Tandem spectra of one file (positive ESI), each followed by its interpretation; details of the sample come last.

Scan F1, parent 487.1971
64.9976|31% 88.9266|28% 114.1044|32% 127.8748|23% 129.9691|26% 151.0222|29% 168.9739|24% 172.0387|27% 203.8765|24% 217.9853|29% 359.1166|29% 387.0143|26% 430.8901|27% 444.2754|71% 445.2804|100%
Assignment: Composition C26H31O9+; not identified further. This scan alone may not settle the call. Retention 17.4 min.

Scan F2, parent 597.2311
69.0699|5%(C5H9+) 149.0230|17%(C8H5O3+) 167.0344|8%(C8H7O4+) 193.0499|13%(C10H9O4+) 209.0787|9%(C9H14NaO4+) 217.0865|21%(C13H13O3+) 253.1080|21%(C13H17O5+) 255.0871|12%(C12H15O6+) 277.0682|24%(C12H14NaO6+) 295.1148|7%(C13H20NaO6+) 309.1314|19%(C14H22NaO6+) 313.1253|7%(C13H22NaO7+) 321.1700|54%(C18H25O5+) 322.1722|10% 323.1491|30%(C17H23O6+) 324.1536|7% 345.1313|28%(C17H22NaO6+) 509.1934|9% 511.0970|9% 511.1731|100% 512.1611|28% 513.1803|5%
Assignment: C30H38NaO11+; most likely C30H38O11 as [M+Na]+. No structure assigned. Another ion of the same compound would help confirm this. Retention 17.4 min.

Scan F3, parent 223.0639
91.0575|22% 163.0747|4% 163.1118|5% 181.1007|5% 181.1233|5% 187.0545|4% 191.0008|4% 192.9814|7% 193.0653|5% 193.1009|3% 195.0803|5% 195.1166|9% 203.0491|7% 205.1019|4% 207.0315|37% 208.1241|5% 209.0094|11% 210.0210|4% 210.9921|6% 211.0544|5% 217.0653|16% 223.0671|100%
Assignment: Not annotated. Retention 17.4 min.

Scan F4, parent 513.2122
69.0698|17%(C5H9+) 149.0236|100%(C8H5O3+) 150.0269|5% 193.0498|87%(C10H9O4+) 194.0534|6% 199.0756|9%(C13H11O2+) 217.0862|55%(C13H13O3+) 218.0895|5% 235.0964|4% 253.1069|3% 261.1125|10%(C15H17O4+) 341.0660|43%(C18H13O7+) 342.0695|6% 359.0766|46%(C18H15O8+) 360.0802|7% 427.1393|24%(C23H23O8+ loss of C5H10O) 428.1425|4%
Assignment: Tentative composition C28H33O9+. Retention 17.5 min.

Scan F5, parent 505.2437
69.0699|36%(C5H9+) 87.0804|5%(C5H11O+) 99.0077|8%(C4H3O3+) 104.1071|3% 117.0185|6%(C4H5O4+) 144.0659|5% 149.0237|100%(C8H5O3+) 150.0271|9% 167.0343|35%(C8H7O4+) 168.0376|3% 185.0450|6%(C8H9O5+) 185.0813|8%(C9H13O4+) 192.1233|4% 217.0865|76%(C13H13O3+) 218.0899|11% 235.0971|38%(C13H15O4+) 236.1004|5% 253.1077|89%(C13H17O5+) 254.1110|13% 303.1597|7%(C18H23O4+) 321.1704|29%(C18H25O5+) 322.1741|8%
Assignment: Tentative composition C27H37O9+. Retention 17.5 min.

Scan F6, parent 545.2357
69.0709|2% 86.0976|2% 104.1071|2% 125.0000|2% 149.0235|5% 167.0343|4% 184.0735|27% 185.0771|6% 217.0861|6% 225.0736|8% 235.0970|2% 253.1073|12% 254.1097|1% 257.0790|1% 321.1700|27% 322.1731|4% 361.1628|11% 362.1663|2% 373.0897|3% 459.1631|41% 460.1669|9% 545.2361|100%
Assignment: Fragments with one fitting formula: 104.1071 C5H14NO+. Formula candidates: C25H41N2O7S2+, score 0.17. Retention 17.5 min.

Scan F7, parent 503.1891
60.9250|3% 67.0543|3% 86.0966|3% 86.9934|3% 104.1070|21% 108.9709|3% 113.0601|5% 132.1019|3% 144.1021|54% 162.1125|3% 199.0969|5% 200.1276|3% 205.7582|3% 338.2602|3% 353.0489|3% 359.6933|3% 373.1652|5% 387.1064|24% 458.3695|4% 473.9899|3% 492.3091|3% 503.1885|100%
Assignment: Tentative composition C24H32NaO10+. This scan alone may not settle the call. Retention 17.6 min.

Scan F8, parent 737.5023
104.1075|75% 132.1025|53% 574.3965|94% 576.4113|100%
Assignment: Tentative composition C36H74NaO13+. Another ion of the same compound would help confirm this. Retention 17.7 min.

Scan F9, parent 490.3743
86.0964|4% 104.1070|100%(C5H14NO+) 105.1102|5% 132.1021|26%(C6H14NO2+) 490.3746|31%(C26H52NO7+ (precursor))
Assignment: Likely LDGCC 16:0, CCCCCCCCCCCCCCCC(=O)OCC(O)COC(OCC[N+](C)(C)C)C(=O)[O-] or a close isomer (C26H51NO7, [M+H]+). Retention 17.8 min.
Structure candidates for C26H51NO7 [M+H]+, most likely first: LDGCC 16:0, CCCCCCCCCCCCCCCC(=O)OCC(O)COC(OCC[N+](C)(C)C)C(=O)[O-]: 0.84 | none of these: 0.16

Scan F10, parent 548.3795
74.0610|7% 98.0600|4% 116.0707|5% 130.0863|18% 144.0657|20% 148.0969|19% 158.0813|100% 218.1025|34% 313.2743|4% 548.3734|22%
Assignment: Formula candidates: C28H54NO9+, score 0.74. Under C28H54NO9+: main product ions: 218.1025 C9H16NO5+, 158.0813 C7H12NO3+, 148.0969 C6H14NO3+, 144.0657 C6H10NO3+, 130.0863 C6H12NO2+, 116.0707 C5H10NO2+, 74.0610 C3H8NO+. Retention 17.8 min.

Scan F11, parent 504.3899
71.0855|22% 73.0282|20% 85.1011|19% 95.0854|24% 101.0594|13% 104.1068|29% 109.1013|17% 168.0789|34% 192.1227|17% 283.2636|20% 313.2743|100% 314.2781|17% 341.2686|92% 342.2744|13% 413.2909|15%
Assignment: Fragments with one fitting formula: 109.1013 C8H13+, 104.1068 C5H14NO+, 101.0594 C5H9O2+, 95.0854 C7H11+, 85.1011 C6H13+, 73.0282 C3H5O2+, 71.0855 C5H11+. Possible markers: 104.1068 (choline). Retention 17.8 min.

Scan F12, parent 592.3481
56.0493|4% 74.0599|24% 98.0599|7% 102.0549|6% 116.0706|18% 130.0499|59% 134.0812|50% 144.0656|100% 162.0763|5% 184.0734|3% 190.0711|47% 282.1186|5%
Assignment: Formula candidates: C32H50NO9+, score 0.86. Under C32H50NO9+: assigned ions: 282.1186 C10H20NO8+, 190.0711 C7H12NO5+, 162.0763 C6H12NO4+. Retention 17.8 min.

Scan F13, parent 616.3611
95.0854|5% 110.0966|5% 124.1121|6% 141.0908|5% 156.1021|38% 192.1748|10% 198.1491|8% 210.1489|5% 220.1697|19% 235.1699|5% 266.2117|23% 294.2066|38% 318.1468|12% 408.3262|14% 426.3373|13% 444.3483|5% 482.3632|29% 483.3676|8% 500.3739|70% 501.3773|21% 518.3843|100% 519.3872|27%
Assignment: Losses from the precursor: H3PO4 to 518.3843. Fragments with one fitting formula: 156.1021 C8H14NO2+, 124.1121 C8H14N+. Formula candidates: C33H55KNO7+, score 0.19. Retention 17.8 min.

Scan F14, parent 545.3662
184.0735|21%(C9H12O4+•) 503.3197|100%(C24H48NaO9+ loss of C3H6) 504.3227|28%
Assignment: C27H54NaO9+; most likely C27H54O9 as [M+Na]+. No structure assigned. Class: Organooxygen compounds. Another ion of the same compound would help confirm this. Retention 17.9 min.

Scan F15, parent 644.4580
59.0490|5%(C3H7O+) 73.0647|100%(C4H9O+) 87.0439|15%(C4H7O2+) 104.1069|31% 132.1020|11% 145.0861|89%(C7H13O3+)
Assignment: Tentative composition C31H66NO12+. Retention 17.9 min.

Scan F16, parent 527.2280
69.0698|11%(C5H9+) 149.0235|100%(C8H5O3+) 167.0346|4%(C8H7O4+) 189.0548|22%(C11H9O3+) 199.0756|3% 207.0652|11%(C11H11O4+) 217.0862|33%(C13H13O3+) 235.0969|7%(C13H15O4+) 253.1073|15%(C13H17O5+) 383.1136|8%(C21H19O7+) 401.1237|8%(C21H21O8+)
Assignment: Tentative composition C29H35O9+. Retention 18.0 min.

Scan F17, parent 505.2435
69.0697|34%(C5H9+) 99.0077|5%(C4H3O3+) 104.1070|7% 149.0235|100%(C8H5O3+) 149.0596|5%(C9H9O2+) 167.0337|8%(C8H7O4+) 185.0806|8%(C9H13O4+) 199.0755|8%(C13H11O2+) 217.0860|39%(C13H13O3+) 235.0640|3% 235.0968|21%(C13H15O4+) 253.1073|25%(C13H17O5+) 341.2694|4% 351.1079|4%
Assignment: Tentative composition C27H37O9+. Retention 18.0 min.

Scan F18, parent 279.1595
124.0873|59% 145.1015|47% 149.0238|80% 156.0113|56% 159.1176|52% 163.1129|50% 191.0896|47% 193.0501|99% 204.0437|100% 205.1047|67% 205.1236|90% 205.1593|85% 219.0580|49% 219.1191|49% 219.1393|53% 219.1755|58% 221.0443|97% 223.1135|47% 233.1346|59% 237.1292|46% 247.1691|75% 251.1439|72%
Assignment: Tentative composition C16H23O4+. Retention 18.1 min.

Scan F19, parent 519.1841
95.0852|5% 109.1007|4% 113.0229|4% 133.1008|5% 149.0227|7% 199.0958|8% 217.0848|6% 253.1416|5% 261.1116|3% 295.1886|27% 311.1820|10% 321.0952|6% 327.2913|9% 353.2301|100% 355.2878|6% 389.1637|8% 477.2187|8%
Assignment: Tentative composition C24H32NaO11+. Another ion of the same compound would help confirm this. Retention 18.1 min.

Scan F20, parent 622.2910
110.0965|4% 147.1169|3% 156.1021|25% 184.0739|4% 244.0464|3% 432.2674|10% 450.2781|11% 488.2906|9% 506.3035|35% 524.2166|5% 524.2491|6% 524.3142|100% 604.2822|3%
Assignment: Losses from the precursor: H3PO4 to 524.3142. Fragments with one fitting formula: 156.1021 C8H14NO2+. Retention 18.1 min.

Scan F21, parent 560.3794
74.0599|9%(C3H8NO+) 97.1010|3% 98.0602|3% 116.0706|15%(C5H10NO2+) 134.0813|20%(C5H12NO3+) 144.0657|100%(C6H10NO3+) 184.0735|15% 204.0869|35%(C8H14NO5+)
Assignment: Tentative composition C27H55NNaO9+. Another ion of the same compound would help confirm this. Retention 18.1 min.

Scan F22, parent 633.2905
59.0491|5%(C3H7O+) 69.0700|6%(C5H9+) 86.0968|4% 104.1070|59% 132.1019|21% 149.0235|100%(C8H5O3+) 158.0812|13% 163.0396|5%(C9H7O3+) 189.0549|31%(C11H9O3+) 207.0653|20%(C11H11O4+) 217.0867|19%(C13H13O3+) 218.1031|5% 235.0977|6% 253.1075|4%(C13H17O5+) 275.1287|7%(C16H19O4+) 293.1387|7%(C16H21O5+) 351.1846|5% 373.0972|5% 379.1808|4% 383.1122|11%(C21H19O7+) 401.1231|14%(C21H21O8+) 441.1567|10%
Assignment: Tentative composition C33H45O12+. Retention 18.2 min.

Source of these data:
Source given for the study: environmental samples
Instrument: Q Exactive
Preparation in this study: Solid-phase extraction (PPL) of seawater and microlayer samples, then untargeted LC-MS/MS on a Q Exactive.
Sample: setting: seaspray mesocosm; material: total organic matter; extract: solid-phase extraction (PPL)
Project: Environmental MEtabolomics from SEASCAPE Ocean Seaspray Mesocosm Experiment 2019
